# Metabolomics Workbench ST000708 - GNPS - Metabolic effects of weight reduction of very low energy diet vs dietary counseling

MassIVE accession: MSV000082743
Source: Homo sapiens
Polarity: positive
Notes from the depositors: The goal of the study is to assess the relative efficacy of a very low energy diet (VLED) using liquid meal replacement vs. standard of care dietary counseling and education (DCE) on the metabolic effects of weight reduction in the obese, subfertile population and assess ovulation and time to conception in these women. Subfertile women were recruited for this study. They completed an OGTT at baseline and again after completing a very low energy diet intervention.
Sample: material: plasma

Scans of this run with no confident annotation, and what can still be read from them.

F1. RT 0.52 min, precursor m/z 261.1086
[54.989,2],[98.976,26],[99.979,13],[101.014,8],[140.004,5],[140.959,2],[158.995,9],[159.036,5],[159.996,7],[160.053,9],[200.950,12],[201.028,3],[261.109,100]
Composition C13H18NaO4+; not identified further. Another ion of the same compound would help confirm this.

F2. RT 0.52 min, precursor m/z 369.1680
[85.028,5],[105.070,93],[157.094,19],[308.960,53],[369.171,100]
Composition C22H25O5+; not identified further. This scan alone may not settle the call. (p = 0.91).
Chance of each structure for C22H24O5 [M+H]+: Cc1ccc(COC2COC3C(OC(=O)c4ccc(C)cc4)COC23)cc1, p=0.10; other, p=0.90
Peaks: 369.171: precursor; 105.070: C8H9+; 85.028: C4H5O2+

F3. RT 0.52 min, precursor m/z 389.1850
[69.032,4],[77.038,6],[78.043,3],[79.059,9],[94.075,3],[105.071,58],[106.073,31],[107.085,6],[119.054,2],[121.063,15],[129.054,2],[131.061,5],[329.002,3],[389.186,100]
Low-mass fragments fit 107.085 C8H11+, 105.071 C8H9+, 77.038 C6H5+.

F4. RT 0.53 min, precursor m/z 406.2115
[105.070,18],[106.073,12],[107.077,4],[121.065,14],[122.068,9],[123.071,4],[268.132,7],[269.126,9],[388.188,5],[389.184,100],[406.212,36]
Mass differences fit NH3 to 389.184. Low-mass fragments fit 105.070 C8H9+.

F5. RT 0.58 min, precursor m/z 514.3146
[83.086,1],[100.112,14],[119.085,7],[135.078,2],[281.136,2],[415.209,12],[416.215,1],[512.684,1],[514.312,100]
Low-mass fragments fit 119.085 C9H11+, 100.112 C6H14N+.

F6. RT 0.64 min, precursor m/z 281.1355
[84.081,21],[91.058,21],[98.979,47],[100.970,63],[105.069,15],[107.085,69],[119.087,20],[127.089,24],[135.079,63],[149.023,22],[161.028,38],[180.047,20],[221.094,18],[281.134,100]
Low-mass fragments fit 107.085 C8H11+, 105.069 C8H9+, 84.081 C5H10N+. Often a marker: 84.081 (lysine or pipecolate immonium); isomers are possible.

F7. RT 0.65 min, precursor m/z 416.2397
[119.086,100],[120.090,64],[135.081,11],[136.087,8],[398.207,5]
Low-mass fragments fit 135.081 C9H11O+, 119.086 C9H11+.

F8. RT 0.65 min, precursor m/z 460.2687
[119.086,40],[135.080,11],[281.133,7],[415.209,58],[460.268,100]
Tentative composition C26H38NO6+. (p = 0.59).
Peaks: 460.268: precursor; 415.209: C24H31O6+; 135.080: C9H11O+; 119.086: C9H11+

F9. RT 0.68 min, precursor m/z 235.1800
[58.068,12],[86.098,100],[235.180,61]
Tentative composition C14H23N2O+. This scan alone may not settle the call. Some main peaks are unassigned, so the spectrum may be mixed.

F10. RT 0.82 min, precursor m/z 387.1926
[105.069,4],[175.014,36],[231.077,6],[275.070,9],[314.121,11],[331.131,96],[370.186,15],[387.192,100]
Tentative composition C21H27N2O5+. This scan alone may not settle the call.

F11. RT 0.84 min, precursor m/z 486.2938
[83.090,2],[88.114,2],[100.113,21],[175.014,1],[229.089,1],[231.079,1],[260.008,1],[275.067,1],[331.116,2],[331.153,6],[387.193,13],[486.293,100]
Ranked ion formulas (unconfirmed): C23H46NNaO6P+ 0.13. Low-mass fragments fit 100.113 C6H14N+.

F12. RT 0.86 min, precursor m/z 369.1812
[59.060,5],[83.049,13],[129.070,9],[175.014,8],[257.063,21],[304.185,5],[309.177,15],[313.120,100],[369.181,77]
Tentative composition C21H25N2O4+. This scan alone may not settle the call.

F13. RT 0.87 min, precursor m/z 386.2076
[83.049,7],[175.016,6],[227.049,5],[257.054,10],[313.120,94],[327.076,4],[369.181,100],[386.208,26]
Tentative composition C19H33NO5P+. (p = 0.57).
Peaks: 386.208: precursor; 369.181: C19H30O5P+; 313.120: C15H22O5P+; 175.016: C6H8O4P+; 83.049: C5H7O+

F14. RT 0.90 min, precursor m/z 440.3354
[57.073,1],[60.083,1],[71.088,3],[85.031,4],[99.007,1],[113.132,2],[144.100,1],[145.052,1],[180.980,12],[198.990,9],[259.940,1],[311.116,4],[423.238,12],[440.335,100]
Low-mass fragments fit 113.132 C8H17+, 99.007 C4H3O3+.

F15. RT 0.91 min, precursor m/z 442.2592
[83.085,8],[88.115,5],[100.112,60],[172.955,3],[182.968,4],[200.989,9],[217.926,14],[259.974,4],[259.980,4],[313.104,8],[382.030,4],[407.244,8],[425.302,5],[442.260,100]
Low-mass fragments fit 100.112 C6H14N+, 83.085 C6H11+.

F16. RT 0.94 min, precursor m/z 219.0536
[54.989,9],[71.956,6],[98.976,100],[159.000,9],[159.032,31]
Reads as metal adduct ion. (p = 0.60)

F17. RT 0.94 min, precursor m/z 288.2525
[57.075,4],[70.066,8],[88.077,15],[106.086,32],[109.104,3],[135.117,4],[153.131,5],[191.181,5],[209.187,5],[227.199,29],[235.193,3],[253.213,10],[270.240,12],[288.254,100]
Composition C16H34NO3+; not identified further. This scan alone may not settle the call.

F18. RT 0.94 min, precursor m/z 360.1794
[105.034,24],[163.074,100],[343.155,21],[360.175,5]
Tentatively Di(propylene glycol) dibenzoate, CC(COCC(C)OC(=O)c1ccccc1)OC(=O)c1ccccc1 or a related isomer (C20H22O5, [M+NH4]+). (p = 0.58).
Chance of each structure for C20H22O5 [M+NH4]+: Di(propylene glycol) dibenzoate, CC(COCC(C)OC(=O)c1ccccc1)OC(=O)c1ccccc1, p=0.40; 3-(3-benzoyloxypropoxy)propyl benzoate, O=C(OCCCOCCCOC(=O)c1ccccc1)c1ccccc1, p=0.08; 2-(2-benzoyloxypropoxy)propyl benzoate, CC(COC(=O)c1ccccc1)OCC(C)OC(=O)c1ccccc1, p=0.04; 2-(1-benzoyloxypropan-2-yloxy)propyl benzoate, CC(COC(=O)c1ccccc1)OC(C)COC(=O)c1ccccc1, p=0.03; other, p=0.45
Peaks: 343.155: C20H23O5+; 163.074: C10H11O2+; 105.034: C7H5O+

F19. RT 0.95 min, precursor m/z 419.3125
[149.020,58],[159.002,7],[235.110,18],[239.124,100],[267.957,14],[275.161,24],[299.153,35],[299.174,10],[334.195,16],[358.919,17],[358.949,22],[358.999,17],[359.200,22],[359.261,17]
Tentative composition C24H44NaO4+.

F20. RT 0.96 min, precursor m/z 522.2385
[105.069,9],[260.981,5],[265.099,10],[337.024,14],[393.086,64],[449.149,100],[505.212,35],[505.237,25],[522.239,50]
Ranked ion formulas (unconfirmed): C29H33FN3O5+ 0.12; C27H37N3NaO4S+ 0.08. Mass differences fit NH3 to 505.212. Low-mass fragments fit 105.069 C8H9+.

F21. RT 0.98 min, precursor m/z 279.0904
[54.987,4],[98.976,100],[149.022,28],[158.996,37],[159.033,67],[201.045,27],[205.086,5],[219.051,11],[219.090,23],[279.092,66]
Reads as metal adduct ion. (p = 0.62)

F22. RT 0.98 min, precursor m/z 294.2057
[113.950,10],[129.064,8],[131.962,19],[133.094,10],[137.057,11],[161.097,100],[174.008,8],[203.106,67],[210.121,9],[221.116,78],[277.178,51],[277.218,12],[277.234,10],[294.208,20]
Ranked ion formulas (unconfirmed): C17H28NO3+ 0.52. Assuming C17H28NO3+: assigned ions: 221.116 C13H17O3+, 161.097 C11H13O+.

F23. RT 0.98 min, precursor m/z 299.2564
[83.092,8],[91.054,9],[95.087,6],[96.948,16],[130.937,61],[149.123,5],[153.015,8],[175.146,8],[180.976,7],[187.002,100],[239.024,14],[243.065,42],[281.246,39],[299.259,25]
Tentative composition C18H35O3+. This scan alone may not settle the call. Some main peaks are unassigned, so the spectrum may be mixed.

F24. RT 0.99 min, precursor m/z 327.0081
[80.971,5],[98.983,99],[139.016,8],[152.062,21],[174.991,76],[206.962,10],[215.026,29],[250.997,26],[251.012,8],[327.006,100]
Ion C9H19Cl3O4P+, likely [M+H]+ of C9H18Cl3O4P; structure open. Class: Organic phosphoric acids and derivatives. (p = 0.84).
Chance of each structure for C9H18Cl3O4P [M+H]+: Tris(1-chloro-2-propyl)phosphate, CC(CCl)OP(=O)(OC(C)CCl)OC(C)CCl, p=0.14; Tris(3-chloropropyl) phosphate, O=P(OCCCCl)(OCCCCl)OCCCCl, p=0.03; other, p=0.83
Peaks: 327.006: precursor; 174.991: C3H9ClO4P+

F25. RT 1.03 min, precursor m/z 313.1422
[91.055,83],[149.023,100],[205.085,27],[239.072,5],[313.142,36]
Likely Benzyl butyl phthalate, CCCCOC(=O)c1ccccc1C(=O)OCc1ccccc1 or a close isomer (C19H20O4, [M+H]+). Class: Benzene and substituted derivatives. (p = 0.81).
Chance of each structure for C19H20O4 [M+H]+: Benzyl butyl phthalate, CCCCOC(=O)c1ccccc1C(=O)OCc1ccccc1, p=0.45; other, p=0.55
Peaks: 313.142: precursor; 205.085: C12H13O3+; 149.023: C8H5O3+; 91.055: C7H7+

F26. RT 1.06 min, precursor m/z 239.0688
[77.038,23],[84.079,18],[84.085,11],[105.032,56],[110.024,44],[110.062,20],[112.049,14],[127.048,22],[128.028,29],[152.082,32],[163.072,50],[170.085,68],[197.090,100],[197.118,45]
Low-mass fragments fit 77.038 C6H5+.

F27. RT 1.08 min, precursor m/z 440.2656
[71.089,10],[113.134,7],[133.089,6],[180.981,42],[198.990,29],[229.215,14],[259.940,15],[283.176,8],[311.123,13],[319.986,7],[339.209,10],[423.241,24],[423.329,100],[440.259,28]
Composition C20H42NO7S+; not identified further. This scan alone may not settle the call.

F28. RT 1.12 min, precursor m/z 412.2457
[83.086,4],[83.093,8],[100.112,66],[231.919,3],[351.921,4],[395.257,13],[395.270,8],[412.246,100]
Ranked ion formulas (unconfirmed): C18H39NO7P+ 0.12. Low-mass fragments fit 100.112 C6H14N+, 83.086 C6H11+.

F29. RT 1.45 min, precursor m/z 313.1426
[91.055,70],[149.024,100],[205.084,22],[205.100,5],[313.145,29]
Likely Benzyl butyl phthalate, CCCCOC(=O)c1ccccc1C(=O)OCc1ccccc1 or a close isomer (C19H20O4, [M+H]+). Class: Benzene and substituted derivatives. This scan alone may not settle the call. (p = 0.80).
Chance of each structure for C19H20O4 [M+H]+: Benzyl butyl phthalate, CCCCOC(=O)c1ccccc1C(=O)OCc1ccccc1, p=0.80; other, p=0.20
Peaks: 313.145: precursor; 205.100: C16H13+; 149.024: C8H5O3+
